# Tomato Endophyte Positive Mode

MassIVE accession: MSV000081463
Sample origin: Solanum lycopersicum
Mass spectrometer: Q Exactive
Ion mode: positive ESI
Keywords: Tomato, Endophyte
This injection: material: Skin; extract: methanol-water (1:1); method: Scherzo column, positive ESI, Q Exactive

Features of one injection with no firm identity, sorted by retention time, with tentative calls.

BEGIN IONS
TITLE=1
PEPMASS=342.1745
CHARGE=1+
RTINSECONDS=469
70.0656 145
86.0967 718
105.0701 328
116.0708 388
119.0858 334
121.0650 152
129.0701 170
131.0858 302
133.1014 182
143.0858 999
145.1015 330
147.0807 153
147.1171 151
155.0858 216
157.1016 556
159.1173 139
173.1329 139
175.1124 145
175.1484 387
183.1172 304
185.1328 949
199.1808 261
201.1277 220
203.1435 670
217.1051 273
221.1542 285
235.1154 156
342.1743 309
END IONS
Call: Tentative formulas, best first: C17H28NO4S+ 0.88. If C17H28NO4S+: peaks explained: 235.1154 C14H19OS+, 221.1542 C14H21O2+, 217.1051 C14H17S+, 203.1435 C14H19O+, 201.1277 C14H17O+, 185.1328 C14H17+, 183.1172 C14H15+, 175.1484 C13H19+, 175.1124 C12H15O+, 173.1329 C13H17+, 159.1173 C12H15+, 157.1016 C12H13+, 155.0858 C12H11+, 147.1171 C11H15+, 147.0807 C10H11O+, 145.1015 C11H13+, 143.0858 C11H11+, 133.1014 C10H13+, 131.0858 C10H11+, 129.0701 C10H9+, 121.0650 C8H9O+, 119.0858 C9H11+, 116.0708 C5H10NO2+, 105.0701 C8H9+, 86.0967 C5H12N+, 70.0656 C4H8N+.

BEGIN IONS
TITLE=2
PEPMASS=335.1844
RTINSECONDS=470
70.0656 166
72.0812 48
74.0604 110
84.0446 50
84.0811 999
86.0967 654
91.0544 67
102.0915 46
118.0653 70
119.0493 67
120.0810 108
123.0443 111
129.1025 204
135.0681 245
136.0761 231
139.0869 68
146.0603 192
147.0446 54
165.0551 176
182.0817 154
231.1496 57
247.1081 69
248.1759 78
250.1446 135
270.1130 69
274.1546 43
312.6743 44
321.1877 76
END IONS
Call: Low-mass fragments fit 139.0869 C7H11N2O+, 136.0761 C8H10NO+, 129.1025 C6H13N2O+, 123.0443 C7H7O2+, 120.0810 C8H10N+, 118.0653 C8H8N+, 91.0544 C7H7+, 86.0967 C5H12N+, 84.0811 C5H10N+, 74.0604 C3H8NO+, 70.0656 C4H8N+. Commonly read as 136.0761 (tyrosine immonium), 86.0967 (leucine or isoleucine immonium), 84.0811 (lysine or pipecolate immonium), though other structures fit.

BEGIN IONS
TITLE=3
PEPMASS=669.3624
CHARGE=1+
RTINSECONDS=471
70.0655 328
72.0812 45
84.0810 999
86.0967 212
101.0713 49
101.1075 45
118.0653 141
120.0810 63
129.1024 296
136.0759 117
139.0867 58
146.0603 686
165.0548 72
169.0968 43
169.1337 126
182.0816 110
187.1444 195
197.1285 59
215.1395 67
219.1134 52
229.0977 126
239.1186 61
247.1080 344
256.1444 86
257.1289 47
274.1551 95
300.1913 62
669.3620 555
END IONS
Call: Low-mass fragments fit 136.0759 C8H10NO+, 129.1024 C6H13N2O+, 120.0810 C8H10N+, 118.0653 C8H8N+, 86.0967 C5H12N+, 84.0810 C5H10N+, 70.0655 C4H8N+. Commonly read as 86.0967 (leucine or isoleucine immonium), 84.0810 (lysine or pipecolate immonium), 70.0655 (proline immonium), though other structures fit.

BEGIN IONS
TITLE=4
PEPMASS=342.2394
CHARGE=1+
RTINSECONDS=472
70.0655 218 C4H8N+
81.0701 26
86.0966 999 C5H12N+
91.0544 24
105.0701 51 C8H9+
116.0708 652 C5H10NO2+
117.0701 30
119.0857 65 C9H11+
121.0650 28
122.0272 32
129.0700 28
131.0857 53 C10H11+
133.1012 27
143.0857 176 C11H11+
145.1013 62 C11H13+
147.1170 26
155.0858 35
157.1015 79 C12H13+
175.1484 59 C13H19+
183.1170 44 C14H15+
185.1328 151 C14H17+
199.1808 367 C11H23N2O+
201.1271 34
203.1435 103 C14H19O+
217.1050 39
221.1540 40
227.1759 134 C12H23N2O2+
229.1552 24
END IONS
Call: [M+H]+ of C17H31N3O4; a weak lead is Ile-Ile-Pro, CCC(C)C(N)C(=O)NC(C(=O)N1CCCC1C(=O)O)C(C)CC or something close to it. Class: Carboxylic acids and derivatives.
Possible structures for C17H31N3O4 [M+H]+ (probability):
Ile-Ile-Pro, CCC(C)C(N)C(=O)NC(C(=O)N1CCCC1C(=O)O)C(C)CC 24%
Ile-Leu-Pro, CCC(C)C(N)C(=O)NC(CC(C)C)C(=O)N1CCCC1C(=O)O 8%
Leu-Ile-Pro, CCC(C)C(NC(=O)C(N)CC(C)C)C(=O)N1CCCC1C(=O)O 5%
Leu-Leu-Pro, CC(C)CC(N)C(=O)NC(CC(C)C)C(=O)N1CCCC1C(=O)O 5%
other 58%

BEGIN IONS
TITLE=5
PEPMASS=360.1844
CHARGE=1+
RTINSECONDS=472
70.0655 323 C4H8N+
72.0811 304 C4H10N+
86.0966 353 C5H12N+
105.0701 306 C8H9+
116.0707 163 C5H10NO2+
119.0857 310 C9H11+
121.0650 176 C8H9O+
122.0272 214 C3H8NO2S+
129.0699 159 C10H9+
131.0857 322 C10H11+
133.1012 181 C10H13+
143.0857 996 C11H11+
145.1013 325 C11H13+
147.0807 177 C10H11O+
147.1169 183 C11H15+
155.0857 169 C12H11+
157.1015 537 C12H13+
175.1484 393 C13H19+
183.1170 339 C14H15+
185.1327 999 C14H17+
201.1261 273
203.1434 840 C14H19O+
217.1049 298 C14H17S+
217.1364 160
221.1539 307 C14H21O2+
235.1157 222 C14H19OS+
306.1522 204 C17H24NO2S+
342.1739 343 C17H28NO4S+
END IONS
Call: Best ion formula, uncertain: C17H30NO5S+.

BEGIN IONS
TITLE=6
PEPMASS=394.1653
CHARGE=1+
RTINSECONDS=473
72.0812 460 C4H10N+
84.0446 329 C4H6NO+
86.0966 596 C5H12N+
101.0422 121 C5H9S+
112.0395 100 C5H6NO2+
116.0166 377 C4H6NOS+
117.0370 104 C5H9OS+
119.0527 205 C5H11OS+
120.0809 405 C8H10N+
127.0577 104 C7H11S+
129.0659 105 C5H9N2O2+
130.0501 379 C5H8NO3+
144.0117 246 C5H6NO2S+
145.0688 349 C7H13OS+
162.0222 999 C5H8NO3S+
162.0951 64 C7H16NOS+
185.1651 323 C10H21N2O+
204.0118 175 C10H6NO2S+
205.0150 205 C5H7N3O4S+•
213.1602 102 C11H21N2O2+
219.1500 55 C13H19N2O+
230.0849 352 C10H16NO3S+
232.1910 80 C12H26NO3+
233.1651 55 C14H21N2O+
248.0954 701 C10H18NO4S+
265.1219 279 C10H21N2O4S+
306.0253 124
319.1325 215 C13H23N2O5S+
END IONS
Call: [M+H]+ of C15H27N3O7S; a weak lead is NC(CCC(=O)NC(CSCCCCCO)C(=O)NCC(=O)O)C(=O)O or something close to it.
Possible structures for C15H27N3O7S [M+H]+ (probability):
NC(CCC(=O)NC(CSCCCCCO)C(=O)NCC(=O)O)C(=O)O 16%
CC(C)(CCO)SCC(NC(=O)CCC(N)C(=O)O)C(=O)NCC(=O)O 8%
CCCC(O)CSCC(NC(=O)CCC(N)C(=O)O)C(=O)NCC(=O)O 4%
other 72%

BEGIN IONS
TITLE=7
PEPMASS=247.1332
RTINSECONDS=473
81.0701 223 C6H9+
95.0493 281 C6H7O+
95.0856 248 C7H11+
105.0700 408 C8H9+
109.0650 176 C7H9O+
119.0857 265 C9H11+
121.0650 147 C8H9O+
123.0806 226 C8H11O+
131.0857 159 C10H11+
145.1013 200 C11H13+
147.0806 167 C10H11O+
157.1015 211 C12H13+
159.0808 180 C11H11O+
159.1171 176 C12H15+
161.0963 146 C11H13O+
165.0913 150 C10H13O2+
175.1120 152 C12H15O+
187.1120 185 C13H15O+
189.0912 144 C12H13O2+
199.1120 224 C14H15O+
201.1276 231 C14H17O+
210.2219 207
211.2253 338
217.1227 151 C14H17O2+
228.2326 525
229.1226 206 C15H17O2+
229.2360 999
247.1331 651 precursor
END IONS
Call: Ion formula C15H19O3+; adduct and structure open.

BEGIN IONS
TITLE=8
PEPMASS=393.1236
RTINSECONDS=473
70.0655 65 C4H8N+
72.0811 254 C4H10N+
84.0445 27
86.0966 43 C5H12N+
89.1074 75 C4H13N2+
116.0707 25
117.1024 30
120.0809 58 C8H10N+
121.0107 29
149.0058 79 C8H5OS+
176.0167 122 C9H6NOS+
204.0117 999 C10H6NO2S+
228.1344 34
259.0174 28
305.0224 418 C13H9N2O5S+
376.0968 113 C17H18N3O5S+
393.1221 125 precursor
END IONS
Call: Best ion formula, uncertain: C17H21N4O5S+.

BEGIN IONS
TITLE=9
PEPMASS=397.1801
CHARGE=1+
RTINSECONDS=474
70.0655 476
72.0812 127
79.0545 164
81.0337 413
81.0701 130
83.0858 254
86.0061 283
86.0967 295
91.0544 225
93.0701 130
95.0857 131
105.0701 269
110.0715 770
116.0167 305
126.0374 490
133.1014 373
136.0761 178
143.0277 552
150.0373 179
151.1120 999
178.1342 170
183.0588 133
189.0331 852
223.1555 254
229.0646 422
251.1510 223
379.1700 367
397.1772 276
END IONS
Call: Neutral losses: H2O to 379.1700. Low-mass fragments fit 151.1120 C10H15O+, 136.0761 C8H10NO+, 133.1014 C10H13+, 110.0715 C5H8N3+, 105.0701 C8H9+, 95.0857 C7H11+, 93.0701 C7H9+, 91.0544 C7H7+, 86.0967 C5H12N+, 83.0858 C6H11+, 81.0701 C6H9+, 81.0337 C5H5O+, 79.0545 C6H7+, 72.0812 C4H10N+, 70.0655 C4H8N+. Commonly read as 136.0761 (tyrosine immonium), 110.0715 (histidine immonium), 91.0544 (benzyl or tropylium), though other structures fit.

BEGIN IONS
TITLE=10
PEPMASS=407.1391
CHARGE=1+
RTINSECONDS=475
72.0812 88 C4H10N+
89.1075 61 C4H13N2+
184.0395 55
185.0474 67
188.0168 203 C10H6NOS+
189.0246 48
190.0323 40
216.0119 711 C11H6NO2S+
218.0276 165 C11H8NO2S+
227.0460 40
230.0271 39
234.0220 53 C11H8NO3S+
244.0063 58
262.0170 250 C12H8NO4S+
273.0321 366 C13H9N2O3S+
285.0515 23
319.0386 999 C14H11N2O5S+
390.1128 108 C18H20N3O5S+
407.1390 195 precursor
END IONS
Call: Ion C18H23N4O5S+, likely [M+H]+ of C18H22N4O5S; structure open. Class: Carboxylic acids and derivatives.

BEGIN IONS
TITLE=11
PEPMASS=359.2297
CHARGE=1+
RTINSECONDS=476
70.0655 48 C4H8N+
86.0966 999 C5H12N+
87.0555 51 C3H7N2O+
110.0238 21
127.0869 28
132.1022 29
137.0600 20
138.0914 23
141.1024 91 C7H13N2O+
143.1182 70 C7H15N2O+
155.1182 52 C8H15N2O+
166.0865 81 C9H12NO2+
171.1133 29
183.1132 97 C9H15N2O2+
187.1079 49 C8H15N2O3+
189.1236 55 C8H17N2O3+
200.1397 163 C9H18N3O2+
211.1081 63 C10H15N2O3+
212.0922 80 C10H14NO4+
228.1348 182 C10H18N3O3+
229.1189 70 C10H17N2O4+
246.1452 121 C10H20N3O4+
296.1966 40
END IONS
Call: [M+H]+ of C16H30N4O5; a weak lead is Leu-Asn-Ile, CCC(C)C(NC(=O)C(CC(N)=O)NC(=O)C(N)CC(C)C)C(=O)O or something close to it.
Possible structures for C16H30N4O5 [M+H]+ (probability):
Leu-Asn-Ile, CCC(C)C(NC(=O)C(CC(N)=O)NC(=O)C(N)CC(C)C)C(=O)O 17%
Ile-Asn-Ile, CCC(C)C(N)C(=O)NC(CC(N)=O)C(=O)NC(C(=O)O)C(C)CC 12%
Ile-Asn-Leu, CCC(C)C(N)C(=O)NC(CC(N)=O)C(=O)NC(CC(C)C)C(=O)O 7%
Leu-Asn-Leu, CC(C)CC(N)C(=O)NC(CC(N)=O)C(=O)NC(CC(C)C)C(=O)O 6%
other 58%

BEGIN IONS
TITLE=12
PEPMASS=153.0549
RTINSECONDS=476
71.0495 9
73.0651 20
79.0546 101 C6H7+
81.0336 9
81.0703 72 C6H9+
83.0494 46 C5H7O+
91.0545 50 C7H7+
93.0335 22 C6H5O+
93.0702 131
95.0493 43 C6H7O+
97.0650 28 C6H9O+
107.0493 59 C7H7O+
107.0857 139
109.0649 49 C7H9O+
109.1015 10
111.0443 157 C6H7O2+
111.0806 311
125.0601 42 C7H9O2+
125.0964 152
135.0439 22 C8H7O2+
135.0804 55
135.1165 22
138.0312 9
153.0548 999 precursor
END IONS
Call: Ion formula C8H9O3+; adduct and structure open.

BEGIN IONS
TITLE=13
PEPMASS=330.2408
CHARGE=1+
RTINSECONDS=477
70.0655 46 C4H8N+
72.0811 999 C4H10N+
76.0760 45 C3H10NO+
81.0702 71 C6H9+
84.0811 77 C5H10N+
86.0966 234 C5H12N+
115.0391 35
116.1072 517 C6H14NO+
123.1170 135 C9H15+
132.1022 21
136.0620 86
136.0758 28
142.1228 20
171.1495 483 C9H19N2O+
185.1652 154 C10H21N2O+
199.1443 218 C10H19N2O2+
213.1599 53 C11H21N2O2+
231.1707 50 C11H23N2O3+
END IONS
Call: Best ion formula, uncertain: C16H32N3O4+. A better scan would help confirm this.
Possible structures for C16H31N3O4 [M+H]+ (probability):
Val-Val-Leu, CC(C)CC(NC(=O)C(NC(=O)C(N)C(C)C)C(C)C)C(=O)O 13%
Val-Val-Ile, CCC(C)C(NC(=O)C(NC(=O)C(N)C(C)C)C(C)C)C(=O)O 8%
other 79%

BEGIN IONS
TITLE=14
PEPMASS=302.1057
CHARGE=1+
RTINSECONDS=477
70.0655 84 C4H8N+
72.0811 93 C4H10N+
76.0219 72 C2H6NS+
86.0966 674 C5H12N+
88.0396 68 C3H6NO2+
95.0492 114 C6H7O+
97.0108 221 C5H5S+
107.0491 88 C7H7O+
111.0265 101 C6H7S+
113.0599 116 C6H9O2+
132.0809 85 C9H10N+
132.1021 73 C6H14NO2+
134.0966 138 C9H12N+
135.0805 132 C9H11O+
143.1181 289
159.0921 228
162.0917 999 C10H12NO+
163.0756 370 C10H11O2+
170.0613 89 C11H8NO+
171.1131 95
180.1021 146 C10H14NO2+
181.0862 461 C10H13O3+
189.1234 72
197.0633 135 C10H13O2S+
216.0691 72 C9H14NO3S+
284.0948 429 C13H18NO4S+
285.1236 123
302.1064 135 precursor
END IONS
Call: Best ion formula, uncertain: C13H20NO5S+. Class: Carboxylic acids and derivatives.

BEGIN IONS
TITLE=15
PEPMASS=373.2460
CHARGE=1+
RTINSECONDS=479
70.0655 32
72.0812 54 C4H10N+
83.0606 105 C4H7N2+
84.0446 114 C4H6NO+
84.0810 21
86.0966 999 C5H12N+
101.0711 31
129.0660 40 C5H9N2O2+
129.1026 32
131.1181 121 C6H15N2O+
132.1021 146 C6H14NO2+
141.0659 21
143.1181 30
157.1338 22
196.1448 127 C10H18N3O+
197.1287 125 C10H17N2O2+
208.0971 28
214.1556 54 C10H20N3O2+
224.1396 38
225.1240 77 C11H17N2O3+
242.1503 268 C11H20N3O3+
243.1339 47 C11H19N2O4+
260.1609 37
355.2347 59 C17H31N4O4+
END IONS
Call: [M+H]+ of C17H32N4O5; a weak lead is Gln-Leu-Ile, CCC(C)C(NC(=O)C(CC(C)C)NC(=O)C(N)CCC(N)=O)C(=O)O or something close to it. Class: Carboxylic acids and derivatives.
